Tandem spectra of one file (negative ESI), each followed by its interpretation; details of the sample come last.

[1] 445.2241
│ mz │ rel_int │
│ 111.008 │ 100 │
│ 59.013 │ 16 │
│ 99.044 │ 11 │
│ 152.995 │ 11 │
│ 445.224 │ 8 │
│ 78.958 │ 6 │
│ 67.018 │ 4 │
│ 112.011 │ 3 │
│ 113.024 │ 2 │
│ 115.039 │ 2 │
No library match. Tentative formulas, best first: C26H29N4O3- (73% of fragment height). Collision energy 27.5.

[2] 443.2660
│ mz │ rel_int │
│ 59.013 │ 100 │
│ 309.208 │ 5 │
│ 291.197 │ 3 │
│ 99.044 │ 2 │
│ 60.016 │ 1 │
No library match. Tentative formulas, best first: C24H35N4O4- (93% of fragment height). Collision energy 27.5.

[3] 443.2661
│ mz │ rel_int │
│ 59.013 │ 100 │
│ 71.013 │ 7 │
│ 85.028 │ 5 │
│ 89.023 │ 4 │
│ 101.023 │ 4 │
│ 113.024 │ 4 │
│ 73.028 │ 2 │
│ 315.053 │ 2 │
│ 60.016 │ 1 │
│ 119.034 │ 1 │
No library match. Tentative formulas, best first: C24H35N4O4- (81% of fragment height). Collision energy 27.5.

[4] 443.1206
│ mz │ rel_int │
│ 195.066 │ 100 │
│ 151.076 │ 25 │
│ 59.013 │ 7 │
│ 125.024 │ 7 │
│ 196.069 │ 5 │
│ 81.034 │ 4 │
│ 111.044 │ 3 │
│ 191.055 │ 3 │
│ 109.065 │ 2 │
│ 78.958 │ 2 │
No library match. Tentative formulas, best first: C20H19N4O8- (83% of fragment height). Collision energy 27.5.

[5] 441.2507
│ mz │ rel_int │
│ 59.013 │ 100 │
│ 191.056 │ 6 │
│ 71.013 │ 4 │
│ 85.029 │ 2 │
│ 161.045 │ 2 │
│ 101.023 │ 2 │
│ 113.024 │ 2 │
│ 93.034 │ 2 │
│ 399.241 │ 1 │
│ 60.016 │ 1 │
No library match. Tentative formulas, best first: C24H33N4O4- (84% of fragment height). Collision energy 27.5.

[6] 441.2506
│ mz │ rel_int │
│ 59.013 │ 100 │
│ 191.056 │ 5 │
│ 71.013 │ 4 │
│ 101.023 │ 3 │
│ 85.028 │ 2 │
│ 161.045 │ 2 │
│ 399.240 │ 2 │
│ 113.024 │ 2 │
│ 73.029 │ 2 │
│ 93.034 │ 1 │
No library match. Tentative formulas, best first: C24H33N4O4- (91% of fragment height). Collision energy 27.5.

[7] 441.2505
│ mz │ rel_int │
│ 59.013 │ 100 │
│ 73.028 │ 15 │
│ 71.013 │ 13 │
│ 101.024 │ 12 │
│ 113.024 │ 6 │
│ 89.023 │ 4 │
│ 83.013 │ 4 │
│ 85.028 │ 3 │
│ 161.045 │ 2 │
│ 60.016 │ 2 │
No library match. Tentative formulas, best first: C24H33N4O4- (93% of fragment height). Collision energy 27.5.

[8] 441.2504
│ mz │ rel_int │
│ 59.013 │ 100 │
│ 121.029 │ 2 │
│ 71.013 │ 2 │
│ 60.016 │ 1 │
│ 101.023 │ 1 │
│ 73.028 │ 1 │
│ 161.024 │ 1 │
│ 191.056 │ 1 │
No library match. Tentative formulas, best first: C24H33N4O4- (88% of fragment height). Collision energy 27.5.

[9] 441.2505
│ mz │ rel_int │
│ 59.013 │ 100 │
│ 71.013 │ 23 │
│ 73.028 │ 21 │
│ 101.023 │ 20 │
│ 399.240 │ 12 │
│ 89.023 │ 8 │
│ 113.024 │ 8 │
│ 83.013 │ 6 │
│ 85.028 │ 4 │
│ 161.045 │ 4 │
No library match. Tentative formulas, best first: C24H33N4O4- (84% of fragment height). Collision energy 27.5.

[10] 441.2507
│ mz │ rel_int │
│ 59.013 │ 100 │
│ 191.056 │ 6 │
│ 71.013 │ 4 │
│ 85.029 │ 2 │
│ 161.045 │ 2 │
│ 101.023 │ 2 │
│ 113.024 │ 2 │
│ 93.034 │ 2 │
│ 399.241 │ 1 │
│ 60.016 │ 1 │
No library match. Tentative formulas, best first: C24H33N4O4- (84% of fragment height). Collision energy 27.5.

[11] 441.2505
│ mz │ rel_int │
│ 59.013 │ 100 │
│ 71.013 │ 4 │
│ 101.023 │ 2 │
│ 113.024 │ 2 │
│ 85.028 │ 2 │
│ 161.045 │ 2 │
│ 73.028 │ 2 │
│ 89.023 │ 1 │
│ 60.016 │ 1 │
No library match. Tentative formulas, best first: C24H33N4O4- (95% of fragment height). Collision energy 27.5.

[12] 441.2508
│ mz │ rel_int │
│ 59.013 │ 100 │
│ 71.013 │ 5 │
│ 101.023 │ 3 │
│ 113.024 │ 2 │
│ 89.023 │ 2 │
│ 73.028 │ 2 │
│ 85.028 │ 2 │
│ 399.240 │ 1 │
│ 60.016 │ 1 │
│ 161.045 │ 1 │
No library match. Tentative formulas, best first: C24H33N4O4- (90% of fragment height). Collision energy 27.5.

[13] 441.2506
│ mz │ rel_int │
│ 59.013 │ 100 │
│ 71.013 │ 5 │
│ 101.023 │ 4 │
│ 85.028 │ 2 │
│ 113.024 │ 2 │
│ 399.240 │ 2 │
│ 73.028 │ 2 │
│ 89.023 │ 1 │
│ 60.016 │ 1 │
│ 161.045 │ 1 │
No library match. Tentative formulas, best first: C24H33N4O4- (89% of fragment height). Collision energy 27.5.

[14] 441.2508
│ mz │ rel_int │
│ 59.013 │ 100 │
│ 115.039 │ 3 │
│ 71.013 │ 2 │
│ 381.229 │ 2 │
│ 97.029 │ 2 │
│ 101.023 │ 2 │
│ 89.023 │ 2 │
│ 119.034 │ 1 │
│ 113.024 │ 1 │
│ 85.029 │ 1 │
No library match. Tentative formulas, best first: C24H33N4O4- (100% of fragment height). Collision energy 27.5.

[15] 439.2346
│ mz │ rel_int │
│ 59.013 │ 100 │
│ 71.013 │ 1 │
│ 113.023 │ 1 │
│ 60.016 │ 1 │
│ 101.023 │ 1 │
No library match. Tentative formulas, best first: C24H31N4O4- (93% of fragment height). Collision energy 27.5.

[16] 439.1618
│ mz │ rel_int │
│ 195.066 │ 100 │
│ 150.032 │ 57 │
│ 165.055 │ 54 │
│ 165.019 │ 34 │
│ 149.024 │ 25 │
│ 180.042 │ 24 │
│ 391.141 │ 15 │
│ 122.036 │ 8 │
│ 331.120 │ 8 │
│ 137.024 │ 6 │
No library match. Formula: undetermined. Small ions: 150.032 C6H4N3O2-, 122.036 C5H4N3O-. Collision energy 27.5.

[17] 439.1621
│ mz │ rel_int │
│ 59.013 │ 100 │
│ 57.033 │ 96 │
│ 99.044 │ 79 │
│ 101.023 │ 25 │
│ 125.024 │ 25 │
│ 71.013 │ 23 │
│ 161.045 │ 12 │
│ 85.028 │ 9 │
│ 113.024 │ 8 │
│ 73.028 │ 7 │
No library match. Tentative formulas, best first: C22H23N4O6- (98% of fragment height). Collision energy 27.5.

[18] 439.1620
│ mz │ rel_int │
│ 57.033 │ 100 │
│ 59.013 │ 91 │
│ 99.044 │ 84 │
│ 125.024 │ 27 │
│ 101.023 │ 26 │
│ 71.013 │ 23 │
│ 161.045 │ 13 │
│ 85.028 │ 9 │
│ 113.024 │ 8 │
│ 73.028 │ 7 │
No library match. Tentative formulas, best first: C22H23N4O6- (96% of fragment height). Collision energy 27.5.

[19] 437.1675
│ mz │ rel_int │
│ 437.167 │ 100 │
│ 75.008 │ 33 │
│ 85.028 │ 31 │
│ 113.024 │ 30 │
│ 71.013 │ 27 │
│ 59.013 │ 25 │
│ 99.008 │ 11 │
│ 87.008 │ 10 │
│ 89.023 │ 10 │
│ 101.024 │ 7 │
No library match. Tentative formulas, best first: C19H25N4O8- (90% of fragment height). Top candidate: [M-H]- of C19H26N4O8. Collision energy 27.5.

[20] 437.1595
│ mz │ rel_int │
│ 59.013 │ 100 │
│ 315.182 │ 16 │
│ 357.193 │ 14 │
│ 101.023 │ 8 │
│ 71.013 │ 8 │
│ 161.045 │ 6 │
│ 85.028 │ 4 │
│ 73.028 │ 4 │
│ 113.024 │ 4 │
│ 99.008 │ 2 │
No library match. Tentative formulas, best first: C20H26ClN4O5- (92% of fragment height). Neutral losses: HPO3 to 357.193. Collision energy 27.5.

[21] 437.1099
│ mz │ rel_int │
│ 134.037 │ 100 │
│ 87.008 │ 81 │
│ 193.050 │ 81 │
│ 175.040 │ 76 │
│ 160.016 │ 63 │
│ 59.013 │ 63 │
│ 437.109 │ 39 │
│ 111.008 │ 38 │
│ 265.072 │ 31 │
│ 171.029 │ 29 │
Ion formula C20H21O11-; adduct and structure open. Collision energy 27.5.

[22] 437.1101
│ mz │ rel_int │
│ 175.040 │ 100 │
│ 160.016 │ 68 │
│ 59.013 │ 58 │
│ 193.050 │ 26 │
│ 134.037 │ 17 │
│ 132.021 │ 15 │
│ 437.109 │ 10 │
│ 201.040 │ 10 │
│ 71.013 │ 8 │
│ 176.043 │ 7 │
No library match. Tentative formulas, best first: C21H17N4O7- (90% of fragment height). Collision energy 27.5.

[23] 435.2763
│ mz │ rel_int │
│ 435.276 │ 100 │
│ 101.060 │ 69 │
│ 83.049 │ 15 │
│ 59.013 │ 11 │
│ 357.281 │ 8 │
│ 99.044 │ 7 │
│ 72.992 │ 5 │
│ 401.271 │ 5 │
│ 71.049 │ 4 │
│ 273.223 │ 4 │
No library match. Tentative formulas, best first: C26H35N4O2- (82% of fragment height). Collision energy 27.5.

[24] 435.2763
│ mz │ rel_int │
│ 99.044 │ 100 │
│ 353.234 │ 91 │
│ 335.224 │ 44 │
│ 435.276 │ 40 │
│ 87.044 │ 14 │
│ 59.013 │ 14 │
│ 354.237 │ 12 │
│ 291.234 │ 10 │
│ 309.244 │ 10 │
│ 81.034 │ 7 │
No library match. Tentative formulas, best first: C26H35N4O2- (82% of fragment height). Collision energy 27.5.

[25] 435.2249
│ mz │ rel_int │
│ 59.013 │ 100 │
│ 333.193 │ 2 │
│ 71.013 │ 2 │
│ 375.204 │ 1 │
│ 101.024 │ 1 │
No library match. Tentative formulas, best first: C21H31N4O6- (100% of fragment height). Collision energy 27.5.

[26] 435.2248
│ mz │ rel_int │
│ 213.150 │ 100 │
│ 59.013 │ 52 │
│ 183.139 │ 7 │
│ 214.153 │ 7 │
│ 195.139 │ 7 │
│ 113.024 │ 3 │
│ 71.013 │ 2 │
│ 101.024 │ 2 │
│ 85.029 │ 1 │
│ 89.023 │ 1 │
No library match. Tentative formulas, best first: C21H31N4O6- (92% of fragment height). Collision energy 27.5.

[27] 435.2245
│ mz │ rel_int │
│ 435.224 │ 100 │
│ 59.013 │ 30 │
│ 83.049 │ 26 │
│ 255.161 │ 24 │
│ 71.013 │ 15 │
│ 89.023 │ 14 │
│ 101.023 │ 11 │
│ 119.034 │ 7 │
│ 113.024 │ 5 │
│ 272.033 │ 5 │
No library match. Tentative formulas, best first: C21H31N4O6- (84% of fragment height). Neutral losses: C6H12O6 to 255.161. Collision energy 27.5.

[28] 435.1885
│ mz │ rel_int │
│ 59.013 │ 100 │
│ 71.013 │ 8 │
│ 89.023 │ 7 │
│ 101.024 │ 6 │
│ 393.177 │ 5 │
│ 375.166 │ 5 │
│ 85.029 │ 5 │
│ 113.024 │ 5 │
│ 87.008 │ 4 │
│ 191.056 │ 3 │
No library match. Tentative formulas, best first: C20H27N4O7- (87% of fragment height). Collision energy 27.5.

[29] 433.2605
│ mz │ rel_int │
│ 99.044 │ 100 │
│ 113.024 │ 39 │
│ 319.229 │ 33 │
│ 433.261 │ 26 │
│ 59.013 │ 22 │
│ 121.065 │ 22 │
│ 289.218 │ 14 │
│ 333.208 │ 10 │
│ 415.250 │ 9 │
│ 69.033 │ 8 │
Ion formula C25H37O6-; adduct and structure open. Collision energy 27.5.

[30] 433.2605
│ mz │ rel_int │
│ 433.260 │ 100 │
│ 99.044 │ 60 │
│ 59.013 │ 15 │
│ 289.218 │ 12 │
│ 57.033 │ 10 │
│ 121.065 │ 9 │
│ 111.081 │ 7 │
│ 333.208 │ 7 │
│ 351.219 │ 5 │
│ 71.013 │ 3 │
Ion formula C25H37O6-; adduct and structure open. Collision energy 27.5.

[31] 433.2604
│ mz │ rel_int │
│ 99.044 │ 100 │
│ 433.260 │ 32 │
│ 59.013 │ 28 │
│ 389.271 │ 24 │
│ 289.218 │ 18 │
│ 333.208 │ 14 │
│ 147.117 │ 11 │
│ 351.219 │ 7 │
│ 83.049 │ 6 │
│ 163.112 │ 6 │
Ion formula C25H37O6-; adduct and structure open. Collision energy 27.5.

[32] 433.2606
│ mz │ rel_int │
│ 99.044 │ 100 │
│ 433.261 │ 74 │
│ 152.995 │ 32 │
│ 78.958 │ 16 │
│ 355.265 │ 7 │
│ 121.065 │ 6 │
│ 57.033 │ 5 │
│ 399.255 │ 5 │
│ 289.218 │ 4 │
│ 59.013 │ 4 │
Ion formula C25H37O6-; adduct and structure open. Collision energy 27.5.

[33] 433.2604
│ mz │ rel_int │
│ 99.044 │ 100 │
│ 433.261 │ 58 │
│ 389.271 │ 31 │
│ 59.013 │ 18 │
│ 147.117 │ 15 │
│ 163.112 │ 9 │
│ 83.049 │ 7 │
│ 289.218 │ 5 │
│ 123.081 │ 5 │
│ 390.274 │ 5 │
Ion formula C25H37O6-; adduct and structure open. Collision energy 27.5.

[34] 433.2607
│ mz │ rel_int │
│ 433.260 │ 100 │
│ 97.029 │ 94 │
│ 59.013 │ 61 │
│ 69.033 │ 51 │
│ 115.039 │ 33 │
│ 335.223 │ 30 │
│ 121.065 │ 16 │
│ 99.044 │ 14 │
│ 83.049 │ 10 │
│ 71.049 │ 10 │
Ion formula C25H37O6-; adduct and structure open. Collision energy 27.5.

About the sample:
Organism listed for the study: Solidago canadensis
Mass spectrometer: Q Exactive
Title: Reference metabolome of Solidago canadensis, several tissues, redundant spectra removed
